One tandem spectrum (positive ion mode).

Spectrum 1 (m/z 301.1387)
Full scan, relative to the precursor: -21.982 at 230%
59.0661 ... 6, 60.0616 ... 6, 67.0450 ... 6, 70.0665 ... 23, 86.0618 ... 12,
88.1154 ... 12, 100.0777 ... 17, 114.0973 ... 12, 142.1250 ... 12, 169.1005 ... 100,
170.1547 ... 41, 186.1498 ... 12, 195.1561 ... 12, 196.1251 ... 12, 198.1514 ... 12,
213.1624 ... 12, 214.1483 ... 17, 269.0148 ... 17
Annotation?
Mass differences fit C5H8O4 to 169.1005. Low-mass fragments fit 142.1250 C8H16NO+, 100.0777 C5H10NO+, 86.0618 C4H8NO+, 70.0665 C4H8N+. Possible markers: 70.0665 (proline immonium). Observed at 6.2 min.

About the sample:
Organism or sample type: Haliotis discus hannai
Acquired on: ABI Sciex 5600 TripleTOF
Acclimation: 30 °C for 62 days
Method: positive ion mode, HILIC
Material: hepatopancreas
Treatment: 31 °C acute heat for 3 hours
Sample metadata: chromatography: HILIC; Acquity UPLC BEH Amide (100 x 2.1mm, 1.7µm); heat exposure: group H exposure to 31°C for 3hours
Data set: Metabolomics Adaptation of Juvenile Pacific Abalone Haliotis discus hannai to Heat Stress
